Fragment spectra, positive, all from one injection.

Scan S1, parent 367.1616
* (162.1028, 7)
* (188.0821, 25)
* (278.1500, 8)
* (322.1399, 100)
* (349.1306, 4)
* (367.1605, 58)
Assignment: Small ions: 162.1028 C9H12N3+. Formula: undetermined. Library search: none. tR 256 s.

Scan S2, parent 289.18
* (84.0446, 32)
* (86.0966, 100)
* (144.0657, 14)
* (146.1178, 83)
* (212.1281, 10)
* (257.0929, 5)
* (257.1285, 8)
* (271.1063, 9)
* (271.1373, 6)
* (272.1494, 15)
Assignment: Small ions: 86.0966 C5H12N+, 84.0446 C4H6NO+. Formula: undetermined. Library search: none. tR 256 s.

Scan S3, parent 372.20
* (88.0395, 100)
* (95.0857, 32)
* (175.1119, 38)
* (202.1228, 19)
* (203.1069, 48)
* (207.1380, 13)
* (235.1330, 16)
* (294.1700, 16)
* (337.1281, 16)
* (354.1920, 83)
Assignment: Small ions: 95.0857 C7H11+, 88.0395 C3H6NO2+. Formula: undetermined. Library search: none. tR 257 s.

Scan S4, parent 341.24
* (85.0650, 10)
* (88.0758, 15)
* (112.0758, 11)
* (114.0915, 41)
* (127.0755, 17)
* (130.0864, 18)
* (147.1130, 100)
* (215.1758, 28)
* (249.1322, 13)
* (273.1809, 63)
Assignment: Small ions: 147.1130 C6H15N2O2+, 130.0864 C6H12NO2+, 127.0755 C7H11O2+, 114.0915 C6H12NO+, 112.0758 C6H10NO+, 88.0758 C4H10NO+, 85.0650 C5H9O+. Formula: undetermined. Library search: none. tR 257 s.

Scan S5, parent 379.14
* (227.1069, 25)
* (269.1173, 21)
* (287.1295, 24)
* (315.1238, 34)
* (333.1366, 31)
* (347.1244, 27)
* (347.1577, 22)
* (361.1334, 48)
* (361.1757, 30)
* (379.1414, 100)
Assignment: Formula: undetermined. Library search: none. tR 258 s.

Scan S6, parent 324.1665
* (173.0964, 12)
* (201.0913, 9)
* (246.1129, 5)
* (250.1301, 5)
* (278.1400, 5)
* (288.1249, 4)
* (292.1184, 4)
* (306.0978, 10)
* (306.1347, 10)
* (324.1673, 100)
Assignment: Formula: undetermined. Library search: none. tR 259 s.

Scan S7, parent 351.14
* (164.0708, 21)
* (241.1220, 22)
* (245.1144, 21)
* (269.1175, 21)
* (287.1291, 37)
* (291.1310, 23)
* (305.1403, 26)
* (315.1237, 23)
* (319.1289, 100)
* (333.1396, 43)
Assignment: Likely calcium adduct ion: CaC18H28O2Cl+. Confidence 0.53. tR 260 s.

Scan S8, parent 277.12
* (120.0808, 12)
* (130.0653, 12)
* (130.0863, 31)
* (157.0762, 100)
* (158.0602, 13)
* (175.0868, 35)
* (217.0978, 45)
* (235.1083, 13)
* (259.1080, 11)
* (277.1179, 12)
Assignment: Small ions: 157.0762 C10H9N2+, 130.0863 C6H12NO2+, 130.0653 C9H8N+, 120.0808 C8H10N+. Formula: undetermined. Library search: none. tR 262 s.

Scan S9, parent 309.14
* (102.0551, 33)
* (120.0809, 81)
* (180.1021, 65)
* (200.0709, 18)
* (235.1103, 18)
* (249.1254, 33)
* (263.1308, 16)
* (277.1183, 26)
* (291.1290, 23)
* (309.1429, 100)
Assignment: Small ions: 120.0809 C8H10N+, 102.0551 C4H8NO2+. Formula: undetermined. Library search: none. tR 262 s.

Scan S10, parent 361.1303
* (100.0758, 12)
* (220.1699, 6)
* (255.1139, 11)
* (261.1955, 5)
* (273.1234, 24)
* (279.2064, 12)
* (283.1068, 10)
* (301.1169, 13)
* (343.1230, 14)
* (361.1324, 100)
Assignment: Reads as metal adduct ion. Confidence 0.52. tR 263 s.

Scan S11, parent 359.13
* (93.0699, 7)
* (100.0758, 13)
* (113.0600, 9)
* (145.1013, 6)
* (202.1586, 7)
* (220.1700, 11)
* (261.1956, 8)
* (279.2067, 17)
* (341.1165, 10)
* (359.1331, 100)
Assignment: Small ions: 113.0600 C6H9O2+, 100.0758 C5H10NO+, 93.0699 C7H9+. Formula: undetermined. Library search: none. tR 263 s.

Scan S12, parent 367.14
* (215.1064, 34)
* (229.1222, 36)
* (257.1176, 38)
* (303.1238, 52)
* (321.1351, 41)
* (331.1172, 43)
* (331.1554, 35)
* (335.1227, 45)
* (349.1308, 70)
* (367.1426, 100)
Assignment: Formula: undetermined. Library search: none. tR 264 s.

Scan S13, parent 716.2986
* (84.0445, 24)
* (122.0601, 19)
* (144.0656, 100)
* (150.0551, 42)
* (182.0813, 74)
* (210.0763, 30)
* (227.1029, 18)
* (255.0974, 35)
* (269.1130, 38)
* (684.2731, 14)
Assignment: Small ions: 144.0656 C6H10NO3+, 122.0601 C7H8NO+, 84.0445 C4H6NO+. Formula: undetermined. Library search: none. tR 265 s.

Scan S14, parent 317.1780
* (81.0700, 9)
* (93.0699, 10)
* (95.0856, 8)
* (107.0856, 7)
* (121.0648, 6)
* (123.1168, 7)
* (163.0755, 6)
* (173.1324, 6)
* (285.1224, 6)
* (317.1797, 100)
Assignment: Small ions: 173.1324 C13H17+, 123.1168 C9H15+, 107.0856 C8H11+, 95.0856 C7H11+, 93.0699 C7H9+, 81.0700 C6H9+. Formula: undetermined. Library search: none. tR 265 s.

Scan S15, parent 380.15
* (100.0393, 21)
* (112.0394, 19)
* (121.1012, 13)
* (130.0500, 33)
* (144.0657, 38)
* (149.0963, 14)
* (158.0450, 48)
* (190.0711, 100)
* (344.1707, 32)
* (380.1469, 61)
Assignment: Small ions: 158.0450 C6H8NO4+, 149.0963 C10H13O+, 144.0657 C6H10NO3+, 130.0500 C5H8NO3+, 121.1012 C9H13+, 112.0394 C5H6NO2+, 100.0393 C4H6NO2+. Formula: undetermined. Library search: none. tR 268 s.

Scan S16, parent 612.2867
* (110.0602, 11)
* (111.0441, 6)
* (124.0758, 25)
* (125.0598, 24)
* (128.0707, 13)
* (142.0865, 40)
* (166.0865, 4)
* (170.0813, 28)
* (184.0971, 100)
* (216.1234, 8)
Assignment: Small ions: 170.0813 C8H12NO3+, 142.0865 C7H12NO2+, 128.0707 C6H10NO2+, 125.0598 C7H9O2+, 124.0758 C7H10NO+, 111.0441 C6H7O2+, 110.0602 C6H8NO+. Formula: undetermined. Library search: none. tR 270 s.

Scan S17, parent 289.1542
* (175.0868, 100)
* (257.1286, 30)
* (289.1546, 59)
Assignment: Formula: undetermined. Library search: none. tR 270 s.

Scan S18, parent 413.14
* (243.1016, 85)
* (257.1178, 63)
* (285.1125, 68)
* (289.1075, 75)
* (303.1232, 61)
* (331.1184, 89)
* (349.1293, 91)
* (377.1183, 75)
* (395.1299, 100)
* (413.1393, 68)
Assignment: Likely calcium adduct ion: CaC14H31NO8S+. Confidence 0.58. tR 271 s.

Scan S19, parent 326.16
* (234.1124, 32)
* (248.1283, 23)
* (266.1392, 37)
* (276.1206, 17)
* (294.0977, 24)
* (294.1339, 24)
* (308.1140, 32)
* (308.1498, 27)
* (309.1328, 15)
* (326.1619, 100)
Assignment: Formula: undetermined. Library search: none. tR 271 s.

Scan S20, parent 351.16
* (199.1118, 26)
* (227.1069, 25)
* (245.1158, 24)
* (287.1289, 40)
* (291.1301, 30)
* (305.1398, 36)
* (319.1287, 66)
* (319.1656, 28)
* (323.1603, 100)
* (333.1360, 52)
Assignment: Likely calcium adduct ion: CaC16H27N2O4+. Confidence 0.52. tR 274 s.

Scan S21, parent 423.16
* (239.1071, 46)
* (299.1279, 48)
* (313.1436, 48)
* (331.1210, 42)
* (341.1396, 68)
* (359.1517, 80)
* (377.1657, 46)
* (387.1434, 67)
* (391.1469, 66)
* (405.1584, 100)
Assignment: Likely calcium adduct ion: CaC16H33NO7S+. A better scan would help confirm this. Confidence 0.80. tR 276 s.

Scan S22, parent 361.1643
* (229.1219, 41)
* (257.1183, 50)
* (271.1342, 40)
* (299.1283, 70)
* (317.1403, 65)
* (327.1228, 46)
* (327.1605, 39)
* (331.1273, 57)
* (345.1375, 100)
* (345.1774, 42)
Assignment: Formula: undetermined. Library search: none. tR 276 s.

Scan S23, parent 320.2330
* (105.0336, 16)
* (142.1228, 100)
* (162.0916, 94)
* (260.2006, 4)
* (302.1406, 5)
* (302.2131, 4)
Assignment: Small ions: 142.1228 C8H16NO+. Formula: undetermined. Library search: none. tR 277 s.

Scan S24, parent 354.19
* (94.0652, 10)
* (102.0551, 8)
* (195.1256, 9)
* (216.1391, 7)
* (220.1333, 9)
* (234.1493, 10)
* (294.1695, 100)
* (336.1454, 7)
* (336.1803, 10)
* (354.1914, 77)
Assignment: Small ions: 102.0551 C4H8NO2+, 94.0652 C6H8N+. Formula: undetermined. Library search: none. tR 277 s.

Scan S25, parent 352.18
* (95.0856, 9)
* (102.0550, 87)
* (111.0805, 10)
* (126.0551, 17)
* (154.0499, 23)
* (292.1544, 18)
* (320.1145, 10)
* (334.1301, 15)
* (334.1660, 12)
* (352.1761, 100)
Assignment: Likely calcium adduct ion: CaC17H30NO4+. Confidence 0.62. tR 279 s.

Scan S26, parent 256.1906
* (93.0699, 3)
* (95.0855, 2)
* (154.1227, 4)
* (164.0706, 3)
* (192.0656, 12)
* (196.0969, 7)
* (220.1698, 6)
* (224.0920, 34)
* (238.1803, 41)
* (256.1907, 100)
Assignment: Small ions: 154.1227 C9H16NO+, 95.0855 C7H11+, 93.0699 C7H9+. Formula: undetermined. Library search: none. tR 279 s.

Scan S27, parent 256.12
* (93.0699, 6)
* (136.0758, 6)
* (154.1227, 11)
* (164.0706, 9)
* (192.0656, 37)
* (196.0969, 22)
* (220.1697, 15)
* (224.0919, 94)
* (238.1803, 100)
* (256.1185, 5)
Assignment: Small ions: 154.1227 C9H16NO+, 136.0758 C8H10NO+, 93.0699 C7H9+. Formula: undetermined. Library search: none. tR 279 s.

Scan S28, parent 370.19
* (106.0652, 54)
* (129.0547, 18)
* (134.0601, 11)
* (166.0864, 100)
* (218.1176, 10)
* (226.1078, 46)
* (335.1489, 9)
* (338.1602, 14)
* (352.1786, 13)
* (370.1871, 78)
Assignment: Small ions: 129.0547 C6H9O3+, 106.0652 C7H8N+. Formula: undetermined. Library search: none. tR 281 s.

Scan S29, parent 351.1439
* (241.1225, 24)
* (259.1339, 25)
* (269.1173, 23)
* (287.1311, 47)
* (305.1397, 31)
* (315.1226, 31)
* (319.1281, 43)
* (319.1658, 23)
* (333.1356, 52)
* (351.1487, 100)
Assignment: Formula: undetermined. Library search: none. tR 282 s.

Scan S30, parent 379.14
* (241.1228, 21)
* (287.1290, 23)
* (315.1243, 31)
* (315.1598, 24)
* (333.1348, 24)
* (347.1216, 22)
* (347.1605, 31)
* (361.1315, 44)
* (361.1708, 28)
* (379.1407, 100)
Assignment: Formula: undetermined. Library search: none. tR 282 s.

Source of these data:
Source given for the study: environmental samples
Mass spectrometer: Q Exactive
Material: seawater dissolved organic matter
Method: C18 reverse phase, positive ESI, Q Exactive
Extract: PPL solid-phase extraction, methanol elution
Latitude and longitude as deposited: 34.85 N, 121.52 W
Project: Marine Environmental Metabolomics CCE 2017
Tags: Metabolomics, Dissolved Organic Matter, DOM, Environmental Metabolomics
